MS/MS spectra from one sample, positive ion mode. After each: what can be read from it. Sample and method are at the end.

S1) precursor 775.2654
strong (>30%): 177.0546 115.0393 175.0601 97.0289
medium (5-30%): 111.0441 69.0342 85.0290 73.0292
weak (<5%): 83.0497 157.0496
Ion formula probably C34H47O20+. RT 6.8 min.
Annotated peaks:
  69.0342: C4H5O+
  73.0292: C3H5O2+
  83.0497: C5H7O+
  85.0290: C4H5O2+
  97.0289: C5H5O2+
  111.0441: C6H7O2+
  115.0393: C5H7O3+
  175.0601: C7H11O5+
  177.0546: C10H9O3+

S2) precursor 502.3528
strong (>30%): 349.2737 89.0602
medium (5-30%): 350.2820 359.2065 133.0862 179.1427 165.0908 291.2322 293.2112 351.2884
Ion formula probably C30H48NO5+. RT 7.4 min.
Annotated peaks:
  165.0908: C10H13O2+
  179.1427: C12H19O+
  291.2322: C19H31O2+
  293.2112: C18H29O3+
  349.2737: C22H37O3+
  350.2820: C22H38O3+•
  351.2884: C22H39O3+

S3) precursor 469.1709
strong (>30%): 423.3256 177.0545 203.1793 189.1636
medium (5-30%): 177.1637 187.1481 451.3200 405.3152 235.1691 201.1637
Unknown. RT 7.0 min.

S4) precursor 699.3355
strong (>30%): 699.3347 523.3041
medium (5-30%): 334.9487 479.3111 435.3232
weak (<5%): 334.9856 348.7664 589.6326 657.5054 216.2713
Ion formula probably C36H52NaO12+. RT 6.8 min.
Annotated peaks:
  435.3232: C28H44NaO2+
  523.3041: C30H44NaO6+
  699.3347: C36H52NaO12+ (precursor)

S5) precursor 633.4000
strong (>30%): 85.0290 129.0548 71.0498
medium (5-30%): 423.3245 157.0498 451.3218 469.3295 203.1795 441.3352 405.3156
Ion C36H57O9+, likely [M+H]+ of C36H56O9; structure open. RT 7.1 min.
Annotated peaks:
  71.0498: C4H7O+
  85.0290: C4H5O2+
  129.0548: C6H9O3+
  157.0498: C7H9O4+
  203.1795: C15H23+
  405.3156: C29H41O+
  441.3352: C29H45O3+
  451.3218: C30H43O3+

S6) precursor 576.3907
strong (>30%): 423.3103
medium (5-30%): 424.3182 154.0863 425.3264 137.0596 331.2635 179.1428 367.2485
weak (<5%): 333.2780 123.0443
By mass alone: 154.0863 C8H12NO2+. Ranked ion formulas (unconfirmed): C33H54NO7+, score 0.26. RT 7.3 min.

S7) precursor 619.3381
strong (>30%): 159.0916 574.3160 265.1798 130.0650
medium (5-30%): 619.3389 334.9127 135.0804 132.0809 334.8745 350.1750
Losses from the precursor: CH3NO to 574.3160. By mass alone: 159.0916 C10H11N2+, 135.0804 C9H11O+, 132.0809 C9H10N+, 130.0650 C9H8N+. Ranked ion formulas (unconfirmed): C36H47N2O7+, score 0.29. RT 6.8 min.

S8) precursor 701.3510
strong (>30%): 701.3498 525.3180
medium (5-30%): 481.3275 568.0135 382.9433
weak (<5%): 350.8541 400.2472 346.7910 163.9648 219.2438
Ion C36H54NaO12+, likely [M+Na]+ of C36H54O12; structure open. RT 6.9 min.
Annotated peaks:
  481.3275: C29H46NaO4+
  525.3180: C30H46NaO6+
  701.3498: C36H54NaO12+ (precursor)

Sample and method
Sample origin: Celosia argentea
MS platform: Orbitrap Fusion
Material: flower
Setting: botanical garden, adult live plants
Data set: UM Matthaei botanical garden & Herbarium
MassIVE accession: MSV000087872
